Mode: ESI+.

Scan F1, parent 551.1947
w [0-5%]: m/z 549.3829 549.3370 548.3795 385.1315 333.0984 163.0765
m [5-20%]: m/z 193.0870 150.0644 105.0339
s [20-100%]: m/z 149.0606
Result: Ion formula C30H31O10+; adduct and structure open. Likely class: Benzene and substituted derivatives. A better scan would help confirm this. RT 6.7 min.
Peaks: 105.0339 C7H5O+; 149.0606 C9H9O2+; 193.0870 C11H13O3+

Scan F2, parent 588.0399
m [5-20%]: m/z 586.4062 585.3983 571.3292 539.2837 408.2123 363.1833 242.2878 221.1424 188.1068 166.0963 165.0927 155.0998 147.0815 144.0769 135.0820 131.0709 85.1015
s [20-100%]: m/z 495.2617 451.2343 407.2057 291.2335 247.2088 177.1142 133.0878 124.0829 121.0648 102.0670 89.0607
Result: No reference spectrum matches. No confident formula. By mass alone: 89.0607 C4H9O2+, 85.1015 C6H13+. Often a marker: 89.0607 (polyethylene glycol unit); isomers are possible. RT 6.9 min.

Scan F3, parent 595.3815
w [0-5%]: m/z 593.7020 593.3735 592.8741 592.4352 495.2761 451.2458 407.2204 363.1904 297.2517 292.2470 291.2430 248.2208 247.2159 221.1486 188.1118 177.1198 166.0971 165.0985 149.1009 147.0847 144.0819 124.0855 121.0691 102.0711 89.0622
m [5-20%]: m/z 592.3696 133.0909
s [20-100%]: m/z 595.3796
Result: Tentative composition C31H56NaO9+. A better scan would help confirm this. RT 7.0 min.

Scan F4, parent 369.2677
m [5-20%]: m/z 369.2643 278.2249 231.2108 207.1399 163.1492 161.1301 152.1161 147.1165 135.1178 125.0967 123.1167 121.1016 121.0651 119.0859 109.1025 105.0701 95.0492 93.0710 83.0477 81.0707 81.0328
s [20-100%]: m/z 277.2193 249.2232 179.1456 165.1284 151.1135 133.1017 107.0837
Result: Tentative composition C21H37O5+. A better scan would help confirm this. RT 6.4 min.
Peaks: 81.0328 C5H5O+; 81.0707 C6H9+; 83.0477 C5H7O+; 93.0710 C7H9+; 95.0492 C6H7O+; 105.0701 C8H9+; 109.1025 C8H13+; 119.0859 C9H11+; 121.0651 C8H9O+; 121.1016 C9H13+; 123.1167 C9H15+; 125.0967 C8H13O+; 133.1017 C10H13+; 135.1178 C10H15+; 147.1165 C11H15+; 151.1135 C10H15O+; 163.1492 C12H19+; 165.1284 C11H17O+; 207.1399 C13H19O2+; 231.2108 C17H27+; 249.2232 C17H29O+; 277.2193 C18H29O2+; 369.2643 C21H37O5+ precursor

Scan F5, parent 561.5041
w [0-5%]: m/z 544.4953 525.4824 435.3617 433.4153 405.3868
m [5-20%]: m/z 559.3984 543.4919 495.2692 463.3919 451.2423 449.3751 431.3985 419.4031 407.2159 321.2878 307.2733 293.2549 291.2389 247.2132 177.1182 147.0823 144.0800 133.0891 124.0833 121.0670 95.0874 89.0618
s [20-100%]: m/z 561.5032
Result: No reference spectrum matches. No confident formula. Losses from the precursor: H2O to 543.4919, 2 H2O to 525.4824. By mass alone: 95.0874 C7H11+. RT 6.9 min.

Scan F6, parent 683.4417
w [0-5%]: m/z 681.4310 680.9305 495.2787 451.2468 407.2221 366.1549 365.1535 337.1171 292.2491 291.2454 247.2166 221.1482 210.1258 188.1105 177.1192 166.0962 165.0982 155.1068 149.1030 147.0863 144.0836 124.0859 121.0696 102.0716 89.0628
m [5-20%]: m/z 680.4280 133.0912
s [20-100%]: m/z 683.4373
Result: Tentative composition C35H64NaO11+. A better scan would help confirm this. RT 7.0 min.

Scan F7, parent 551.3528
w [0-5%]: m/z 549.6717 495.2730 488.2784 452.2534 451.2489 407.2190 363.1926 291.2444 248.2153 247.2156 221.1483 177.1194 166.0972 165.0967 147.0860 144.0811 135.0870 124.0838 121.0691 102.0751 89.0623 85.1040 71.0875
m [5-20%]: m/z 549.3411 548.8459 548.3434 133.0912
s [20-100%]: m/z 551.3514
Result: Tentative composition C29H52NaO8+. This ion alone may not settle the call. RT 7.0 min.

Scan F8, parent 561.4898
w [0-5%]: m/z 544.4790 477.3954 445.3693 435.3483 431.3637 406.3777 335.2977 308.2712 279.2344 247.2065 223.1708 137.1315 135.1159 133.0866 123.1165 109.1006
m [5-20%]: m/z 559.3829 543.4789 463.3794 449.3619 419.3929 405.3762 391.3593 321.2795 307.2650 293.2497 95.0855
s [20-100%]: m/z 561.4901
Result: Tentative composition C36H65O4+. Likely class: Fatty Acyls. RT 6.8 min.
Peaks: 95.0855 C7H11+; 109.1006 C8H13+; 123.1165 C9H15+; 135.1159 C10H15+; 137.1315 C10H17+; 223.1708 C14H23O2+; 247.2065 C17H27O+; 279.2344 C18H31O2+; 293.2497 C19H33O2+; 307.2650 C20H35O2+; 321.2795 C21H37O2+; 335.2977 C22H39O2+; 391.3593 C26H47O2+; 405.3762 C27H49O2+; 419.3929 C28H51O2+; 435.3483 C27H47O4+; 445.3693 C29H49O3+; 449.3619 C28H49O4+; 463.3794 C29H51O4+; 477.3954 C30H53O4+; 543.4789 C36H63O3+; 561.4901 C36H65O4+ precursor

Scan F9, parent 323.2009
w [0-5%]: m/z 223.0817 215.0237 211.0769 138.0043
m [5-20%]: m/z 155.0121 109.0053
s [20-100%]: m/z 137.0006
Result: Ion C15H32O5P+, likely [M+H]+ of C15H31O5P; structure open. Likely class: Organic phosphonic acids and derivatives. A better scan would help confirm this. RT 6.5 min.
Peaks: 109.0053 C2H6O3P+; 137.0006 C3H6O4P+
Structure candidates for C15H31O5P [M+H]+, most likely first: butyl 3-dibutoxyphosphorylpropanoate, CCCCOC(=O)CCP(=O)(OCCCC)OCCCC, p=0.36; other, p=0.64

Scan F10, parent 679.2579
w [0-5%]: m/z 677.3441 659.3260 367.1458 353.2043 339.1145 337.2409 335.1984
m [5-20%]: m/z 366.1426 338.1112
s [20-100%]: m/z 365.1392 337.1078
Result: Tentative composition C38H40NaO10+. This ion alone may not settle the call. RT 6.5 min.

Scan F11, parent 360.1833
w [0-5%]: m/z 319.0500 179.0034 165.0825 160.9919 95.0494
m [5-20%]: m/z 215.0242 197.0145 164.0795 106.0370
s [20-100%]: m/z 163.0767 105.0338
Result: Tentative composition C20H26NO5+. This ion alone may not settle the call. RT 6.7 min.
Peaks: 105.0338 C7H5O+; 163.0767 C10H11O2+

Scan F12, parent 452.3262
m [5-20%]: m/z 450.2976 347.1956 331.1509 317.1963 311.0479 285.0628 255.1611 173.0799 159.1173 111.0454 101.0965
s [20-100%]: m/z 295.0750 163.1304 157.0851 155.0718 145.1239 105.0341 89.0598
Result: [M+NH4]+ of C22H42O8; best candidate, uncertain: Bis[2-(2-butoxyethoxy)ethyl] hexandioate, CCCCOCCOCCOC(=O)CCCCC(=O)OCCOCCOCCCC. RT 6.7 min.
Peaks: 89.0598 C4H9O2+; 101.0965 C6H13O+; 105.0341 C7H5O+; 111.0454 C6H7O2+; 145.1239 C8H17O2+; 155.0718 C8H11O3+; 157.0851 C8H13O3+; 159.1173 C12H15+; 173.0799 C8H13O4+
Structure candidates for C22H42O8 [M+NH4]+, most likely first: Bis[2-(2-butoxyethoxy)ethyl] hexandioate, CCCCOCCOCCOC(=O)CCCCC(=O)OCCOCCOCCCC, p=0.64; bis[2-[2-(2-methylpropoxy)ethoxy]ethyl] hexanedioate, CC(C)COCCOCCOC(=O)CCCCC(=O)OCCOCCOCC(C)C, p=0.05; other, p=0.31

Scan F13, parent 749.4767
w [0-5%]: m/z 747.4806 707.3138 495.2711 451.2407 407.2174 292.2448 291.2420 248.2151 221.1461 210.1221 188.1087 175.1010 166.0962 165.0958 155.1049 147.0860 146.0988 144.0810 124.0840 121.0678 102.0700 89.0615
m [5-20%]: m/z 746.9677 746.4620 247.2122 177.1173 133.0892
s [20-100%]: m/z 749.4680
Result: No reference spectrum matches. No confident formula. By mass alone: 89.0615 C4H9O2+. Often a marker: 89.0615 (polyethylene glycol unit); isomers are possible. RT 6.9 min.

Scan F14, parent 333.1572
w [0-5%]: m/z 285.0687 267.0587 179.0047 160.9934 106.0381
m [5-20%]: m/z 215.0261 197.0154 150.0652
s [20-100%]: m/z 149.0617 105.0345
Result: Tentative composition C16H21N4O4+. The call may need more than this one scan. RT 6.0 min.
Peaks: 105.0345 C7H5O+; 149.0617 C9H9O2+
Structure candidates for C16H20N4O4 [M+H]+, most likely first: Glutaminyl-tryptophan, NC(=O)CCC(N)C(=O)NC(Cc1c[nH]c2ccccc12)C(=O)O, p=0.33; other, p=0.67

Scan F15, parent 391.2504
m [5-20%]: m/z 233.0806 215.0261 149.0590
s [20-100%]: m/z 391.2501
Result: Tentative composition C21H36NaO5+. This ion alone may not settle the call. RT 6.3 min.
Peaks: 233.0806 C11H14NaO4+; 391.2501 C21H36NaO5+ precursor

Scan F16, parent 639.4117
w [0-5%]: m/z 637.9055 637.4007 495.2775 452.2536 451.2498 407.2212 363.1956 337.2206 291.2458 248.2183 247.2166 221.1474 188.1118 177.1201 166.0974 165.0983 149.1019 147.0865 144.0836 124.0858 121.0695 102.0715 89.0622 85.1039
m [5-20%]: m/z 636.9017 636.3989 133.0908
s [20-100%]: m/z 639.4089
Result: Tentative composition C33H60NaO10+. A better scan would help confirm this. RT 7.0 min.

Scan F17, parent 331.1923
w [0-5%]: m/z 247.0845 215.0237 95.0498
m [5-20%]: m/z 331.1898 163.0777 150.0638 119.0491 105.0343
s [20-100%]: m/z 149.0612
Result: [M+Na]+ of C18H28O4; best candidate, uncertain: 2-(2-heptoxyethoxy)ethyl benzoate, CCCCCCCOCCOCCOC(=O)c1ccccc1. RT 6.4 min.
Peaks: 105.0343 C7H5O+; 119.0491 C8H7O+; 149.0612 C9H9O2+; 331.1898 C18H28NaO4+ precursor
Structure candidates for C18H28O4 [M+Na]+, most likely first: 2-(2-heptoxyethoxy)ethyl benzoate, CCCCCCCOCCOCCOC(=O)c1ccccc1, p=0.58; other, p=0.42

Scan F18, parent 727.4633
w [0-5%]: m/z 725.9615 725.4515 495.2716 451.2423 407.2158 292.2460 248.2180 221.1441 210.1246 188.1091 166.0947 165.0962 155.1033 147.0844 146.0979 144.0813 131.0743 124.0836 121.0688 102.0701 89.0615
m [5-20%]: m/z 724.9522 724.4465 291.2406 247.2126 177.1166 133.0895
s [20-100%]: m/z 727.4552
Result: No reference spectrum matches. No confident formula. By mass alone: 89.0615 C4H9O2+. Often a marker: 89.0615 (polyethylene glycol unit); isomers are possible. RT 6.9 min.

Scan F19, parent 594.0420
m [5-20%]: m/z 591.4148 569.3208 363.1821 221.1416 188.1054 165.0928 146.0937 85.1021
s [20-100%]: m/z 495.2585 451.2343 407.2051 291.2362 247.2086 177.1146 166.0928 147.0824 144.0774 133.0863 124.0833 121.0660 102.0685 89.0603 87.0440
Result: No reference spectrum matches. No confident formula. By mass alone: 89.0603 C4H9O2+, 87.0440 C4H7O2+, 85.1021 C6H13+. Often a marker: 89.0603 (polyethylene glycol unit); isomers are possible. RT 6.9 min.

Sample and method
Sample origin: Homo sapiens
MS platform: maXis
Preparation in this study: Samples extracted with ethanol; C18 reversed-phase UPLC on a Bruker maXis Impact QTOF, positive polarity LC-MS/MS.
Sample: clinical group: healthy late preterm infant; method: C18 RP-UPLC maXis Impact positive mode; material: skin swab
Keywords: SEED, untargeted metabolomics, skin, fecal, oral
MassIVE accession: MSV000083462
